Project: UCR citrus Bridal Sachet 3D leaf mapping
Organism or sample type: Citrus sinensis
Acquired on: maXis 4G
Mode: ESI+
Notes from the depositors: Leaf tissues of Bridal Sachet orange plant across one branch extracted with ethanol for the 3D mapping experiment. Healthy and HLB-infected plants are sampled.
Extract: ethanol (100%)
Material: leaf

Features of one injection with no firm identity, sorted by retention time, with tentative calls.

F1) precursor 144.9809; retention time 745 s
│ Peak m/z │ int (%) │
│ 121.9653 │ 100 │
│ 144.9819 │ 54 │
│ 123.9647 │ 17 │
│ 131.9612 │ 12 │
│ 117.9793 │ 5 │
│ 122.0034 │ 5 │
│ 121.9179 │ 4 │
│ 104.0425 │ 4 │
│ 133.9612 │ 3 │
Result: Reads as inorganic or metal-containing ion. Confidence 0.80.

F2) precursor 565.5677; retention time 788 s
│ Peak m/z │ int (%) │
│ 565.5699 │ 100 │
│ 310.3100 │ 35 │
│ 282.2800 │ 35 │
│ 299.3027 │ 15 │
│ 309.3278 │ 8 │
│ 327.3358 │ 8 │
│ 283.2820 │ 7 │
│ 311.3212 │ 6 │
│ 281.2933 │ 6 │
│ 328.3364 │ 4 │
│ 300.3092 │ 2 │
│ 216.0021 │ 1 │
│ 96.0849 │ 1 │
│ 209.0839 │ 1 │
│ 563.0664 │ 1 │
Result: [M+H]+ of C36H72N2O2; probably N-[2-(hexadecanoylamino)ethyl]octadecanamide, CCCCCCCCCCCCCCCCCC(=O)NCCNC(=O)CCCCCCCCCCCCCCC or a near isomer. Confidence 0.72.
Possible structures for C36H72N2O2 [M+H]+ (probability): N-[2-(hexadecanoylamino)ethyl]octadecanamide, CCCCCCCCCCCCCCCCCC(=O)NCCNC(=O)CCCCCCCCCCCCCCC: 0.72; not listed: 0.28
Peak assignments: m/z 565.5699 C36H73N2O2+ (precursor); m/z 327.3358 C20H43N2O+; m/z 310.3100 C20H40NO+; m/z 309.3278 C20H41N2+; m/z 299.3027 C18H39N2O+; m/z 282.2800 C18H36NO+; m/z 281.2933 C18H37N2+

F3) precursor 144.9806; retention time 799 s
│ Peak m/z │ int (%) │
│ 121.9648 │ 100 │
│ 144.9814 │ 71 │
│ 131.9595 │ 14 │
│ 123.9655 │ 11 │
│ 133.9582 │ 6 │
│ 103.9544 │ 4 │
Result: Reads as inorganic or metal-containing ion. Confidence 0.80.

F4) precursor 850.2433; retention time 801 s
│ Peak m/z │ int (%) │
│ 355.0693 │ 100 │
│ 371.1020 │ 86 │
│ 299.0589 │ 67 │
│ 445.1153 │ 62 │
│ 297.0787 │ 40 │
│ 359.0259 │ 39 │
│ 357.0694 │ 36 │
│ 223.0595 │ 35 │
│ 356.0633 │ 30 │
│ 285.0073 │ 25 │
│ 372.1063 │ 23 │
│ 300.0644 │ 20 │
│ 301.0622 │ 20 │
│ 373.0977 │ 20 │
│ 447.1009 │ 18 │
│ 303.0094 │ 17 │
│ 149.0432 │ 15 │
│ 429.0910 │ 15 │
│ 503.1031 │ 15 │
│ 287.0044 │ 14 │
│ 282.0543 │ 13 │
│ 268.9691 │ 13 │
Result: Reads as siloxane background ion. This scan alone may not settle the call. Confidence 0.93.

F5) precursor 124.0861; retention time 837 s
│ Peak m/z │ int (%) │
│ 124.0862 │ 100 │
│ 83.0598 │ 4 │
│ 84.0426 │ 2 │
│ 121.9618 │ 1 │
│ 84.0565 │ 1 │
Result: Best ion formula, uncertain: C6H10N3+. Confidence 0.88.
Peak assignments: m/z 124.0862 C6H10N3+ (precursor); m/z 84.0565 C3H6N3+ loss of C3H4; m/z 83.0598 C4H7N2+ loss of C2H3N

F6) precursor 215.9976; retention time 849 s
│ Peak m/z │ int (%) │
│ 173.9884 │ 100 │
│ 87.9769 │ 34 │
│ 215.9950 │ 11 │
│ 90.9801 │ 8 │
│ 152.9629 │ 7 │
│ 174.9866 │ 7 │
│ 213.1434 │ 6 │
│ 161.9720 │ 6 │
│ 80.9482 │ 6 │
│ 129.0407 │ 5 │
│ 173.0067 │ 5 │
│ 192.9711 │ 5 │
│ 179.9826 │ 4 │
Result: Reads as inorganic or metal-containing ion. This scan alone may not settle the call. Confidence 0.78.

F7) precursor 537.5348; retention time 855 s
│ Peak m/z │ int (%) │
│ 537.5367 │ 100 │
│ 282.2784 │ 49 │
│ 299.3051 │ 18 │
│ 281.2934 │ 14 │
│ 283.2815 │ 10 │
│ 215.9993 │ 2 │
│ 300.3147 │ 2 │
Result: [M+H]+ of C34H68N2O2; a weak lead is N-[2-(hexadecanoylamino)ethyl]hexadecanamide, CCCCCCCCCCCCCCCC(=O)NCCNC(=O)CCCCCCCCCCCCCCC or something close to it. This scan alone may not settle the call. Confidence 0.59.
Possible structures for C34H68N2O2 [M+H]+ (probability): N-[2-(hexadecanoylamino)ethyl]hexadecanamide, CCCCCCCCCCCCCCCC(=O)NCCNC(=O)CCCCCCCCCCCCCCC: 0.59; not listed: 0.41
Peak assignments: m/z 537.5367 C34H69N2O2+ (precursor); m/z 299.3051 C18H39N2O+; m/z 282.2784 C18H36NO+; m/z 281.2934 C18H37N2+

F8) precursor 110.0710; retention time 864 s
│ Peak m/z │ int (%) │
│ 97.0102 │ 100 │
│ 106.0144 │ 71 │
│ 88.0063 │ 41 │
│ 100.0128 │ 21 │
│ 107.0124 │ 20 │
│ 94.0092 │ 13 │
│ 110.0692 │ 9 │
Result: Likely formula C5H7N3 ([M+H]+, ion C5H8N3+). Much of the strong signal is not assigned to this ion.

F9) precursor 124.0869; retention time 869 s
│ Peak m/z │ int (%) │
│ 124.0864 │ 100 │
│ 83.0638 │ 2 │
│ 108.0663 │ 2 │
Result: Ion formula C6H10N3+; adduct and structure open. This scan alone may not settle the call.

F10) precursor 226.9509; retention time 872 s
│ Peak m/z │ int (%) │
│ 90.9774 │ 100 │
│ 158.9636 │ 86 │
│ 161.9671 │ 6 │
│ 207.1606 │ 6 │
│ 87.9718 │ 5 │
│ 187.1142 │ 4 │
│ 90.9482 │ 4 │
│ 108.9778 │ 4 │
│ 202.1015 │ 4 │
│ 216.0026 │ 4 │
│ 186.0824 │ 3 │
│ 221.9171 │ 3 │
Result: Reads as salt cluster ion (C3HO4F3Na3+). Confidence 0.97.

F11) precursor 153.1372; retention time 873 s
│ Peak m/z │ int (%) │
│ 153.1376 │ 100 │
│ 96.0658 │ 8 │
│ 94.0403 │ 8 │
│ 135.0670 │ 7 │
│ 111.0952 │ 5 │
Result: Best ion formula, uncertain: C9H17N2+. This scan alone may not settle the call.

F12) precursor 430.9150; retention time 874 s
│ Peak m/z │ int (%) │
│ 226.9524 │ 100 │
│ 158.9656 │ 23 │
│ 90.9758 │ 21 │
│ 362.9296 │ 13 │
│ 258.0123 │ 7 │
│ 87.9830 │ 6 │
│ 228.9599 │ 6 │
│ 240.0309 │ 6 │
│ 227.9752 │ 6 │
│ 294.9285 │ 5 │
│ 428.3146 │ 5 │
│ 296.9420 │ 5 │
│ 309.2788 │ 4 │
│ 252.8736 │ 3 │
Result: Reads as inorganic or metal-containing ion. Confidence 0.80.

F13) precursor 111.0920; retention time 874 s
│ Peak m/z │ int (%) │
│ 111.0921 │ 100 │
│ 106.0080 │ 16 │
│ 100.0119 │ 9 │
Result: Best ion formula, uncertain: C6H11N2+. This scan alone may not settle the call.

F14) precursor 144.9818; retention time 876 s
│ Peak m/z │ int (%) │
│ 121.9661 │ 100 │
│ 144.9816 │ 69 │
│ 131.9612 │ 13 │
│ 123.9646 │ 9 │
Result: Reads as inorganic or metal-containing ion. Confidence 0.80.

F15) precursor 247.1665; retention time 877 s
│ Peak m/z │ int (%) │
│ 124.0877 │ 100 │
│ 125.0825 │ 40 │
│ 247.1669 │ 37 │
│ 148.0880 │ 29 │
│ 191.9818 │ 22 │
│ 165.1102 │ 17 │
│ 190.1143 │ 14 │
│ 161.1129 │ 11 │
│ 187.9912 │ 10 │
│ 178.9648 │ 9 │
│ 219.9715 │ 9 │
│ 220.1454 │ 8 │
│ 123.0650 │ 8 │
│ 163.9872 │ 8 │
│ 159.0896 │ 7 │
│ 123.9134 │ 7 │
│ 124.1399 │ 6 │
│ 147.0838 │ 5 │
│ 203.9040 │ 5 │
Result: Ion formula C12H19N6+; adduct and structure open. This scan alone may not settle the call. Confidence 0.97.
Peak assignments: m/z 247.1669 C12H19N6+ (precursor); m/z 159.0896 C10H11N2+ loss of C2H8N4; m/z 125.0825 C5H9N4+; m/z 124.0877 C6H10N3+; m/z 123.0650 C5H7N4+

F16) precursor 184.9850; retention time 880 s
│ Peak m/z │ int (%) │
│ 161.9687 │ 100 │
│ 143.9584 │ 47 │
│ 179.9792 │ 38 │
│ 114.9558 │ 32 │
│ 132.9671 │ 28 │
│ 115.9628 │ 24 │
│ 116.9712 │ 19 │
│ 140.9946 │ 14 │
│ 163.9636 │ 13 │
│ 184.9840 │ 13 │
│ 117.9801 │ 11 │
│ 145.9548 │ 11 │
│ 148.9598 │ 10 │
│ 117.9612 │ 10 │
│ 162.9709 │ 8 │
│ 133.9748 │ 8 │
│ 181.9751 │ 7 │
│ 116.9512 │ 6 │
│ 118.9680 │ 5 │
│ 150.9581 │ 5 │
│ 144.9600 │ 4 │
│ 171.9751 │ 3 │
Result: Reads as inorganic or metal-containing ion. Confidence 0.80.

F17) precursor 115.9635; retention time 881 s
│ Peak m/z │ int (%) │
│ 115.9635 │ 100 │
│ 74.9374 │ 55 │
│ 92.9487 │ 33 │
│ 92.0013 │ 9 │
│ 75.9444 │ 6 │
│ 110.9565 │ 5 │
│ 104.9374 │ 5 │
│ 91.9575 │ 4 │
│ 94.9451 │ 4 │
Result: Reads as inorganic or metal-containing ion. Confidence 0.80.

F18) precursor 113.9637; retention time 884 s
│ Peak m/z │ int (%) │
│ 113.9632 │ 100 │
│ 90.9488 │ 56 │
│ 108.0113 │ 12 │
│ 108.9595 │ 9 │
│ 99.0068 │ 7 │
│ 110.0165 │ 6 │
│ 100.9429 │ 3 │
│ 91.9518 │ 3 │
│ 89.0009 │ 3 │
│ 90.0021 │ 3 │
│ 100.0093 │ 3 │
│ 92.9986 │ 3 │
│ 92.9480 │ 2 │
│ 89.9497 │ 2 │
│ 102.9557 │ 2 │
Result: Reads as inorganic or metal-containing ion. Confidence 0.80.

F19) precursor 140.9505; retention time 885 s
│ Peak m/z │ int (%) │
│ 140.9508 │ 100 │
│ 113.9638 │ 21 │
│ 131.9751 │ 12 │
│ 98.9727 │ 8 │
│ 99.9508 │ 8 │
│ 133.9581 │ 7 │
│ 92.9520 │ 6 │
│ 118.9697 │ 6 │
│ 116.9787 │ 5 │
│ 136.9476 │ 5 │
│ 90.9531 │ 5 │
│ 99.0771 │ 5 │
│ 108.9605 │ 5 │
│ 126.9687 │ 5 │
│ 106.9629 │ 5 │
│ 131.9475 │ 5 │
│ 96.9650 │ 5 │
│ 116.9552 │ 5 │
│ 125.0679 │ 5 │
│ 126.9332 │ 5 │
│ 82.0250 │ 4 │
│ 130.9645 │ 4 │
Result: Reads as inorganic or metal-containing ion. This scan alone may not settle the call. Confidence 0.75.

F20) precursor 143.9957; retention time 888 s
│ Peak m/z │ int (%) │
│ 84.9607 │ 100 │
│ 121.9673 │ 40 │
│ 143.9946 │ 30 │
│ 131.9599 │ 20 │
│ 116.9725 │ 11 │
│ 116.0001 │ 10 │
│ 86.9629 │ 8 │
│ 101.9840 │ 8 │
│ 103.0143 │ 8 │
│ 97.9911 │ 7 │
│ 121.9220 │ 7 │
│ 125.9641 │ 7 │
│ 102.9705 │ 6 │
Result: Reads as inorganic or metal-containing ion. Confidence 0.80.

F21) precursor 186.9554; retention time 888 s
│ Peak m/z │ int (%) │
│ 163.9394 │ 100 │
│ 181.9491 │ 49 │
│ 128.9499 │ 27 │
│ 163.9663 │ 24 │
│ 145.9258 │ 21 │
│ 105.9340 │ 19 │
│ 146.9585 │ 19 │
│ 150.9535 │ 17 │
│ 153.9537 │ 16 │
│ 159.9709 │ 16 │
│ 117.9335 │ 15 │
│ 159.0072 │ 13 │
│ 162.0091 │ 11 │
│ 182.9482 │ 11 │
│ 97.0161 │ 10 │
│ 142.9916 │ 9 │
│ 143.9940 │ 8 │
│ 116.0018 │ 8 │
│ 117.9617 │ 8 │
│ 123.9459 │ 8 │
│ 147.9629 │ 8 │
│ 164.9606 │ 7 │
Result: Reads as inorganic or metal-containing ion. This scan alone may not settle the call. Confidence 0.78.

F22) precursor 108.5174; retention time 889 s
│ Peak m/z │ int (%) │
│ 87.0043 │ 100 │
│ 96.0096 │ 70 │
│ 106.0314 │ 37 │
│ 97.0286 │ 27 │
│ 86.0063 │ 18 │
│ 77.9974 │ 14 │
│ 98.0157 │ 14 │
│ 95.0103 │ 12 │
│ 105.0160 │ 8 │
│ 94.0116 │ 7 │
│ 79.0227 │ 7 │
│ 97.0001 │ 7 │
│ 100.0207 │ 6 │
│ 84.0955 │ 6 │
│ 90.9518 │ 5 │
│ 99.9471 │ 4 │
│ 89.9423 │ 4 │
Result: Reads as inorganic or metal-containing ion. This scan alone may not settle the call. Confidence 0.74.
